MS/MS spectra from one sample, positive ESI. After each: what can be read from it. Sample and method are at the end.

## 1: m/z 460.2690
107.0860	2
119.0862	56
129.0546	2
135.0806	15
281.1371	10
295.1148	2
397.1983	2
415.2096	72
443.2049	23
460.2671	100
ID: Best ion formula, uncertain: C26H38NO6+. Estimated probability 0.59. Elutes at 0.7 min.
Annotated peaks: 119.0862 C9H11+ | 135.0806 C9H11O+ | 281.1371 C15H21O5+ | 415.2096 C24H31O6+ loss of C2H7N | 460.2671 C26H38NO6+ (precursor)

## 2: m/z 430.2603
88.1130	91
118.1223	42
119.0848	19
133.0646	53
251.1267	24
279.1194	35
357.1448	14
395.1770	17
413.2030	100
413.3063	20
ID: By mass alone: 119.0848 C9H11+, 118.1223 C6H16NO+, 88.1130 C5H14N+. Elutes at 1.0 min.

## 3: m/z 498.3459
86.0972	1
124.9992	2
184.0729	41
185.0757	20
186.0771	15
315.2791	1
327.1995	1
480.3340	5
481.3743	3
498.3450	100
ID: Best ion formula, uncertain: C24H51NO7P+. What was isolated is the M+2 isotope of that ion. Estimated probability 0.84. Elutes at 1.4 min.

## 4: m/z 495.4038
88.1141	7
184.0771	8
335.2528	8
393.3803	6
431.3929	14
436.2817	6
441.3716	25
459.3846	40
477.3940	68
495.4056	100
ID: Precursor loses H2O to 477.3940, 2 H2O to 459.3846, 3 H2O to 441.3716. Elutes at 1.7 min.

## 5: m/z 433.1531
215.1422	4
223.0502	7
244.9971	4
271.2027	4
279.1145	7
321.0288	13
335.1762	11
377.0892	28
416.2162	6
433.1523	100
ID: Precursor loses H3PO4 to 335.1762. Elutes at 2.2 min.

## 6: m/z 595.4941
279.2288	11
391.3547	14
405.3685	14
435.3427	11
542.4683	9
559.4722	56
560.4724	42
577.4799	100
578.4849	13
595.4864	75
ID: Best ion formula, uncertain: C36H67O6+. Another ion of the same compound would help confirm this. Estimated probability 0.82. Elutes at 2.2 min.
Annotated peaks: 391.3547 C26H47O2+ | 559.4722 C36H63O4+ loss of 2 H2O | 577.4799 C36H65O5+ loss of H2O | 595.4864 C36H67O6+ (precursor)

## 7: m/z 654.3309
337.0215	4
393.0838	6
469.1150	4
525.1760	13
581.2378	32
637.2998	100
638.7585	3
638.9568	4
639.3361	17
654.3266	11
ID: Best ion formula, uncertain: C33H54NO8P2+. The call may need more than this one scan. Elutes at 2.6 min.

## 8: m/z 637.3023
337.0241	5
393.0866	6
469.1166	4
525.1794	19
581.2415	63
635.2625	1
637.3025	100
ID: Best ion formula, uncertain: C33H51O8P2+. Another ion of the same compound would help confirm this. Estimated probability 0.64. Elutes at 2.7 min.
Annotated peaks: 393.0866 C15H23O8P2+ | 469.1166 C21H27O8P2+ | 525.1794 C25H35O8P2+ | 581.2415 C29H43O8P2+ loss of C4H8 | 637.3025 C33H51O8P2+ (precursor)

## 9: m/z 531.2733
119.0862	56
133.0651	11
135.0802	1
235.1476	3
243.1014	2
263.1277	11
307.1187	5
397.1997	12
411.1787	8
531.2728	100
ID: By mass alone: 119.0862 C9H11+. Candidate ion formulas, none certain: C33H39O6+ 0.40. Elutes at 2.8 min.

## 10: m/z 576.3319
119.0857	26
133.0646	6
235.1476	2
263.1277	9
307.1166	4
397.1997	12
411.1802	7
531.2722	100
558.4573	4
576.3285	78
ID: By mass alone: 119.0857 C9H11+. Candidate ion formulas, none certain: C35H46NO6+ 0.16. Elutes at 2.8 min.

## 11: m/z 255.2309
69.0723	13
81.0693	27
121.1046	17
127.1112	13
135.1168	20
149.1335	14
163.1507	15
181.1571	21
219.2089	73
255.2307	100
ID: Ion C16H31O2+, likely [M+H]+ of C16H30O2; structure open. Elutes at 2.9 min.

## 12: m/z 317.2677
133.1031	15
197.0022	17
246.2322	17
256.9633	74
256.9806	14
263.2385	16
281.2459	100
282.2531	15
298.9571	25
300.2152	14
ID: Best ion formula, uncertain: C18H37O4+. Elutes at 2.9 min.

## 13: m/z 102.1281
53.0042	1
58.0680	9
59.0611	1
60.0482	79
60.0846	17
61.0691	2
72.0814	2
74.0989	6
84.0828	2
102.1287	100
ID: Best ion formula, uncertain: C6H16N+. Elutes at 3.0 min.

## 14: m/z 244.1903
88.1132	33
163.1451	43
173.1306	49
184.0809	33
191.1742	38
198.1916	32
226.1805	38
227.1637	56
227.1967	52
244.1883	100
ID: Precursor loses NH3 to 227.1637, H2O to 226.1805. Elutes at 3.0 min.

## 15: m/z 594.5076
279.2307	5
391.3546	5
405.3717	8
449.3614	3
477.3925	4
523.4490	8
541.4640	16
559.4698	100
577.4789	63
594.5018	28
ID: Ion C36H68NO5+, likely [M+NH4]+ of C36H64O5; structure open. Estimated probability 0.88. Elutes at 3.1 min.
Annotated peaks: 279.2307 C18H31O2+ | 391.3546 C26H47O2+ | 405.3717 C27H49O2+ | 477.3925 C30H53O4+ | 523.4490 C36H59O2+ loss of H9NO3 | 541.4640 C36H61O3+ loss of 2 H2O + NH3 | 559.4698 C36H63O4+ loss of H2O + NH3

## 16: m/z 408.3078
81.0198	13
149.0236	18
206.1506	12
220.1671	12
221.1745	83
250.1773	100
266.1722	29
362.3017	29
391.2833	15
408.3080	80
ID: Precursor loses NH3 to 391.2833, CH2O2 to 362.3017. Candidate ion formulas, none certain: C22H43NNaO4+ 0.09. Elutes at 3.2 min.

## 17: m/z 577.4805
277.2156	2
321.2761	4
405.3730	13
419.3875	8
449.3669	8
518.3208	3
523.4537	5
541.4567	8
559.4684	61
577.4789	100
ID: Best ion formula, uncertain: C36H65O5+. The call may need more than this one scan. Elutes at 3.2 min.

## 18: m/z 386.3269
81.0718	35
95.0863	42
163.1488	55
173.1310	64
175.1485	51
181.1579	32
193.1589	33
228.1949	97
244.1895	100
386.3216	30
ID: By mass alone: 163.1488 C12H19+, 95.0863 C7H11+. Elutes at 3.3 min.

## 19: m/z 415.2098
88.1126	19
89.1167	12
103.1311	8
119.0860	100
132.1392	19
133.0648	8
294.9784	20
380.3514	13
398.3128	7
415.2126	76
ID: Best ion formula, uncertain: C24H31O6+. Estimated probability 0.85. Elutes at 3.5 min.
Annotated peaks: 119.0860 C9H11+ | 133.0648 C9H9O+ | 415.2126 C24H31O6+ (precursor)
Structure candidates, most likely first: CCc1ccc(C2OC3COC(c4ccc(CC)cc4)OC3C(C(O)CO)O2)cc1 as [M+H]+ (0.20) | Dimethyldibenzylidene sorbitol, Cc1ccc(C2OC3COC(c4ccc(C)c(C)c4)OC3C(C(O)CO)O2)cc1C as [M+H]+ (0.14) | Schizandrin, COc1cc2c(c(OC)c1OC)-c1c(cc(OC)c(OC)c1OC)CC(C)(O)C(C)C2 as [M+H-H2O]+ (0.14) | CCc1cccc(C2OC3COC(c4cccc(CC)c4)OC3C(C(O)CO)O2)c1 as [M+H]+ (0.04) | none of these (0.48)

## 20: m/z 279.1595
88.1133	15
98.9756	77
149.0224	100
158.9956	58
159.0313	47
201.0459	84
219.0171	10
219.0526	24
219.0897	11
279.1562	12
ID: Probably not a sample metabolite as such: calcium adduct ion, CaC10H27N2O4+. Estimated probability 0.73. Elutes at 3.5 min.

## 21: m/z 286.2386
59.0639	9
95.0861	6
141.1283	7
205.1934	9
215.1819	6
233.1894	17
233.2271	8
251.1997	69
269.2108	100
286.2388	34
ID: Best ion formula, uncertain: C16H32NO3+. Estimated probability 0.80. Elutes at 3.7 min.
Annotated peaks: 95.0861 C7H11+ | 141.1283 C9H17O+ | 233.1894 C16H25O+ loss of 2 H2O + NH3 | 251.1997 C16H27O2+ loss of H2O + NH3 | 269.2108 C16H29O3+ loss of NH3 | 286.2388 C16H32NO3+ (precursor)

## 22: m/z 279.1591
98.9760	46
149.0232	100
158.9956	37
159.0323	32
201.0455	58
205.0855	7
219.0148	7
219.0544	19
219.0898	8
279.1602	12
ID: Probably not a sample metabolite as such: calcium adduct ion, CaC10H27N2O4+. Estimated probability 0.73. Elutes at 4.0 min.

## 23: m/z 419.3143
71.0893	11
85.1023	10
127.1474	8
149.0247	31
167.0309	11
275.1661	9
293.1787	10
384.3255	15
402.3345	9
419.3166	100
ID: Ion C26H43O4+, likely [M+H]+ of C26H42O4; structure open. Elutes at 4.3 min.

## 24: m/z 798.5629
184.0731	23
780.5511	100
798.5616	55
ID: Ion C44H81NO9P+, likely [M+H]+ of C44H80NO9P; structure open. Estimated probability 0.73. Elutes at 4.7 min.
Annotated peaks: 184.0731 C5H15NO4P+ | 780.5511 C44H79NO8P+ loss of H2O | 798.5616 C44H81NO9P+ (precursor)

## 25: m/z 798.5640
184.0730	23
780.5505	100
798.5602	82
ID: Ion C44H81NO9P+, likely [M+H]+ of C44H80NO9P; structure open. Estimated probability 0.73. Elutes at 4.9 min.
Annotated peaks: 184.0730 C5H15NO4P+ | 780.5505 C44H79NO8P+ loss of H2O | 798.5602 C44H81NO9P+ (precursor)

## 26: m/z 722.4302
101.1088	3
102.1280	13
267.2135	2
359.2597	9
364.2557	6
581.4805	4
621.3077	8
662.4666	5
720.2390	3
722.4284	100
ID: By mass alone: 102.1280 C6H16N+. Elutes at 4.9 min.

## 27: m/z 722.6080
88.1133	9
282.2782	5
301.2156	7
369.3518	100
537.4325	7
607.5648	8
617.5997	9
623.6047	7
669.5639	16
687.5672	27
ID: A weak lead: CE 20:4;O2, C47H76O4, [M+NH4]+. A better scan would help confirm this. Estimated probability 0.66. Elutes at 8.3 min.
Annotated peaks: 282.2782 C18H36NO+ | 301.2156 C20H29O2+ | 369.3518 C27H45+ | 537.4325 C36H57O3+ | 607.5648 C39H75O4+ | 617.5997 C45H77+ | 669.5639 C47H73O2+ loss of 2 H2O + NH3 | 687.5672 C47H75O3+ loss of H2O + NH3

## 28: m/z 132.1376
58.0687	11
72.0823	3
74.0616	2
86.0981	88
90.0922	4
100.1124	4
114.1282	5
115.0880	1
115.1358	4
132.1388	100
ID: Ion formula C7H18NO+; adduct and structure open. A better scan would help confirm this. Elutes at 8.4 min.

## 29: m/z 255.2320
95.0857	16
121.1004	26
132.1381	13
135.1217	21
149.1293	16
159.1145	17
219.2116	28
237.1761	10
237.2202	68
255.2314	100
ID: Ion C16H31O2+, likely [M+H]+ of C16H30O2; structure open. Estimated probability 0.84. Elutes at 8.7 min.
Annotated peaks: 95.0857 C7H11+ | 121.1004 C9H13+ | 219.2116 C16H27+ loss of 2 H2O | 237.2202 C16H29O+ loss of H2O | 255.2314 C16H31O2+ (precursor)

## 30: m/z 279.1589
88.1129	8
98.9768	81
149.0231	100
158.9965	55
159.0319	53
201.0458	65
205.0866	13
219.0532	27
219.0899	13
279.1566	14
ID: Probably not a sample metabolite as such: calcium adduct ion, CaC10H27N2O4+. Estimated probability 0.73. Elutes at 8.7 min.

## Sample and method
Run type: pooled QC
Study: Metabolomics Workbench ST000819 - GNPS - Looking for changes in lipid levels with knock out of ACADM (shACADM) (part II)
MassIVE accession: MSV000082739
